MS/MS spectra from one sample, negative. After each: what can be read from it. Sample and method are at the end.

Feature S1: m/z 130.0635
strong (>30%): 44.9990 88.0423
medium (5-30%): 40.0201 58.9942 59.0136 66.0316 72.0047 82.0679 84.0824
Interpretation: By mass alone: 59.0136 C2H3O2-, 40.0201 C2H2N-. No confident formula. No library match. RT = 259 s

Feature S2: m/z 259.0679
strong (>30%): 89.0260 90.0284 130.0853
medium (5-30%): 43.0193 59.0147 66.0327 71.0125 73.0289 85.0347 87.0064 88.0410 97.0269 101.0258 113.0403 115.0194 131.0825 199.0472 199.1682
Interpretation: Precursor loses C2H4O2 to 199.0472. By mass alone: 88.0410 C3H6NO2-, 73.0289 C3H5O2-, 59.0147 C2H3O2-, 43.0193 C2H3O-. No confident formula. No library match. RT = 259 s

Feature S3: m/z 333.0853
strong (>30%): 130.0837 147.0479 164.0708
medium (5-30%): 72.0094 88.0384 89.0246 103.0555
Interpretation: By mass alone: 103.0555 C8H7-, 89.0246 C3H5O3-, 72.0094 C2H2NO2-. No confident formula. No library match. RT = 260 s

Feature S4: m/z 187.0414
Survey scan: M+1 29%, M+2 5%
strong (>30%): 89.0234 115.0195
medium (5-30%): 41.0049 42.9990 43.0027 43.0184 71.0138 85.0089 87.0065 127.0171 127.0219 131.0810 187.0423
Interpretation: By mass alone: 89.0234 C3H5O3-, 71.0138 C3H3O2-, 43.0184 C2H3O-. No confident formula. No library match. RT = 261 s

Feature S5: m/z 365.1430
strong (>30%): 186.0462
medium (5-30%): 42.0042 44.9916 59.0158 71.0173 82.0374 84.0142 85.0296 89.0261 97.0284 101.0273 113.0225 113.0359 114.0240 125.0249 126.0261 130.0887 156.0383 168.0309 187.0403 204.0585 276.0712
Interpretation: By mass alone: 125.0249 C6H5O3-, 85.0296 C4H5O2-. No confident formula. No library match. The spectrum may be mixed. RT = 261 s

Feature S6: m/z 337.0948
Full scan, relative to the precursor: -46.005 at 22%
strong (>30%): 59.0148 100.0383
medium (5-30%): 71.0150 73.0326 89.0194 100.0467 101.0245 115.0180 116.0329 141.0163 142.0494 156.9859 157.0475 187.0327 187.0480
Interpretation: By mass alone: 101.0245 C4H5O3-, 59.0148 C2H3O2-. No confident formula. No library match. RT = 263 s

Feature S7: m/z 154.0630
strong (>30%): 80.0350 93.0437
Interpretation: Best ion formula, uncertain: C6H8N3O2-. This scan alone may not settle the call. Some main peaks are unassigned, so the spectrum may be mixed. RT = 263 s

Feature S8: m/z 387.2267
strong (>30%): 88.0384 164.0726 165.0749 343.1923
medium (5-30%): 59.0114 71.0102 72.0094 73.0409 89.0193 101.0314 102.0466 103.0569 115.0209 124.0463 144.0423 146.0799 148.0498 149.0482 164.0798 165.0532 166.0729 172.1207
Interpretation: By mass alone: 73.0409 C2H5N2O-, 72.0094 C2H2NO2-. No confident formula. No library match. The spectrum may be mixed. RT = 264 s

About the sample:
Organism: Homo sapiens
Mass spectrometer: ABI Sciex 6600 TripleTOF
Preparation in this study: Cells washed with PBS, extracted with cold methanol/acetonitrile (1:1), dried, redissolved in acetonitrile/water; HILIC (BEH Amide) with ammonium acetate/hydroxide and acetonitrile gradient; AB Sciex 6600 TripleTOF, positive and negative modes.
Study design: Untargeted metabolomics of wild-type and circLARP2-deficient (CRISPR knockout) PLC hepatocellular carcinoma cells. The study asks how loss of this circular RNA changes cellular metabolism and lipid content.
Genotype: circLARP2 knockout
Material: Cultured cells
Strain: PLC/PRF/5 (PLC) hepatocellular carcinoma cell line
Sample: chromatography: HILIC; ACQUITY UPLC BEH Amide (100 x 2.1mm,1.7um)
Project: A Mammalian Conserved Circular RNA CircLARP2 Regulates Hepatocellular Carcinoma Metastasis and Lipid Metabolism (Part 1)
